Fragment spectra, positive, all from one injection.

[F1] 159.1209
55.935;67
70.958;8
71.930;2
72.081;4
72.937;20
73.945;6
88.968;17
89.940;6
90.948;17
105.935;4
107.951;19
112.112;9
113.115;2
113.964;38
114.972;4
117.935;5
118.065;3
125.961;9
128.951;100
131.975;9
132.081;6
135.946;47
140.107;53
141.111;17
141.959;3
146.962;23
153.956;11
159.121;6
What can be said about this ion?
Ion formula C8H16NO2+; adduct and structure open. What was isolated is the M+1 isotope of that ion. Elutes at 58 s.

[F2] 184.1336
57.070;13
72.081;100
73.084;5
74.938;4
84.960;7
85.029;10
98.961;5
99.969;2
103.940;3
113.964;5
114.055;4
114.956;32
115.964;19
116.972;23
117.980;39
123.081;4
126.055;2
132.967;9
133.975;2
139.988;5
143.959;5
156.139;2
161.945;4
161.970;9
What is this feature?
Best ion formula, uncertain: C10H18NO2+. Much of the strong signal is not assigned to this ion. Elutes at 134 s.

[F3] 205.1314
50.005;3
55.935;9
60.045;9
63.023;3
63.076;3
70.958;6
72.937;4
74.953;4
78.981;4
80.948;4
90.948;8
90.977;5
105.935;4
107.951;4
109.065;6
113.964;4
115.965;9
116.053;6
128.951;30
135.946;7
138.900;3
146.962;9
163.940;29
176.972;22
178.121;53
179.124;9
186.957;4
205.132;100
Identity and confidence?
Ion formula C10H18N2NaO+; adduct and structure open. Another ion of the same compound would help confirm this. Elutes at 188 s.

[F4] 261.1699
55.055;17 = C4H7+
69.070;33 = C5H9+
81.070;11 = C6H9+
83.086;64 = C6H11+
93.070;4 = C7H9+
97.065;6 = C6H9O+
97.101;7 = C7H13+
101.060;4 = C5H9O2+
107.086;5 = C8H11+
111.081;36 = C7H11O+
116.053;4
121.101;16 = C9H13+
123.117;6 = C9H15+
129.091;15 = C7H13O2+
139.076;7 = C8H11O2+
139.112;15 = C9H15O+
157.086;54 = C8H13O3+
175.097;80 = C8H15O4+ (loss of C5H10O)
176.100;6
179.987;100
180.990;5
197.998;31
203.129;4 = C10H19O4+ (loss of C3H6O)
207.139;4
221.013;4
225.149;10 = C13H21O3+ (loss of 2 H2O)
243.159;66 = C13H23O4+ (loss of H2O)
244.163;11
Annotation?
Ion C13H25O5+, likely [M+H]+ of C13H24O5; structure open. Elutes at 216 s.
Chance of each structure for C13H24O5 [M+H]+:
10-(3-hydroxypropoxy)-10-oxodecanoic acid, O=C(O)CCCCCCCCC(=O)OCCCO (in silico) 0.17
none of these 0.83

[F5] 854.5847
57.070;16 = C4H9+
71.086;36 = C5H11+
73.065;4
85.101;17 = C6H13+
87.044;31 = C4H7O2+
89.060;100 = C4H9O2+
90.063;3
93.070;2
121.065;12 = C8H9O+
121.102;3
131.071;7 = C6H11O3+
133.086;52 = C6H13O3+
135.081;3
147.081;8 = C10H11O+
148.084;3
149.096;6 = C10H13O+
163.112;4
165.091;5 = C10H13O2+
175.097;4
177.113;9 = C8H17O4+
184.073;3
191.107;3
247.206;14 = C17H27O+
273.222;3
291.232;18 = C19H31O2+
292.236;3
659.219;3
850.564;3
Identity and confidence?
Tentatively CCCCCCCCCc1ccc(OCCOCCOCCOCCOCCOCCOCCOCCOCCOCCOCCOCCOCCOCCO)cc1 or a related isomer (C43H80O15, [M+NH4]+). Likely class: Phenol ethers. Elutes at 338 s.
Chance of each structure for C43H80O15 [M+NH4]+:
CCCCCCCCCc1ccc(OCCOCCOCCOCCOCCOCCOCCOCCOCCOCCOCCOCCOCCOCCO)cc1 0.33
CCC(C)CCC(CC)c1ccc(OCCOCCOCCOCCOCCOCCOCCOCCOCCOCCOCCOCCOCCOCCO)cc1 0.06
CCCCCCC(C)(C)c1ccc(OCCOCCOCCOCCOCCOCCOCCOCCOCCOCCOCCOCCOCCOCCO)cc1 0.04
none of these 0.57

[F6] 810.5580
57.070;16 = C4H9+
71.086;33 = C5H11+
73.065;4
85.101;19 = C6H13+
86.096;3
87.044;31 = C4H7O2+
89.060;100 = C4H9O2+
90.063;4
91.054;2
119.086;2
121.065;10 = C8H9O+
131.071;8 = C6H11O3+
133.086;53 = C6H13O3+
134.090;3
135.081;4
146.982;4
147.081;9 = C10H11O+
149.096;5 = C10H13O+
163.112;3
165.091;5 = C10H13O2+
175.097;3
177.113;10 = C8H17O4+
184.074;3
193.123;2
247.206;16 = C17H27O+
248.209;3
291.232;14 = C19H31O2+
292.235;3
What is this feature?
Tentatively CCCCCCCCCc1ccc(OCCOCCOCCOCCOCCOCCOCCOCCOCCOCCOCCOCCOCCO)cc1 or a related isomer (C41H76O14, [M+NH4]+). Elutes at 339 s.
Chance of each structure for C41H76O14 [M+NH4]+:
CCCCCCCCCc1ccc(OCCOCCOCCOCCOCCOCCOCCOCCOCCOCCOCCOCCOCCO)cc1 0.23
CCCCCCC(C)(C)c1ccc(OCCOCCOCCOCCOCCOCCOCCOCCOCCOCCOCCOCCOCCO)cc1 0.05
CCC(C)CCC(CC)c1ccc(OCCOCCOCCOCCOCCOCCOCCOCCOCCOCCOCCOCCOCCO)cc1 0.05
CCCCCC(C)(CC)c1ccc(OCCOCCOCCOCCOCCOCCOCCOCCOCCOCCOCCOCCOCCO)cc1 0.03
none of these 0.64

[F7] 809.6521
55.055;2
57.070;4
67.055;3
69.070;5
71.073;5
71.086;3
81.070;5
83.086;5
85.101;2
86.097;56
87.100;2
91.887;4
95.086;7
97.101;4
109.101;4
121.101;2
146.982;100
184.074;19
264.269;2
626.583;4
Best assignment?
By mass alone: 95.086 C7H11+, 86.097 C5H12N+, 81.070 C6H9+. No formula scored well. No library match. Elutes at 380 s.

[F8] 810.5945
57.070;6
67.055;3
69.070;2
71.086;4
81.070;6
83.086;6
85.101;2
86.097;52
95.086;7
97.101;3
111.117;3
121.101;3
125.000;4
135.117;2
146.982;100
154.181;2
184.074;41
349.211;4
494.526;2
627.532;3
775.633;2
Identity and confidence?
By mass alone: 95.086 C7H11+, 86.097 C5H12N+, 83.086 C6H11+, 81.070 C6H9+, 57.070 C4H9+. No formula scored well. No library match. Elutes at 392 s.

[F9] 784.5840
54.994;2
57.070;6 = C4H9+
58.040;2
59.050;6 = C3H7O+
81.070;6 = C6H9+
86.097;30 = C5H12N+
89.060;5
95.086;4 = C7H11+
98.979;3
100.941;3
109.101;3
109.892;3
110.000;3
124.924;3
125.000;3
128.057;3
136.127;3
146.982;44
184.074;100 = C5H15NO4P+
209.207;3
242.108;3
242.120;3
246.809;3
273.725;3
395.929;3
475.828;3
569.948;3
What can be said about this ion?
Probably PC O-36:4;O, C44H82NO8P, as [M+H]+. Another ion of the same compound would help confirm this. Elutes at 397 s.

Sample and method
Species: Homo sapiens
Instrument: Q Exactive
Study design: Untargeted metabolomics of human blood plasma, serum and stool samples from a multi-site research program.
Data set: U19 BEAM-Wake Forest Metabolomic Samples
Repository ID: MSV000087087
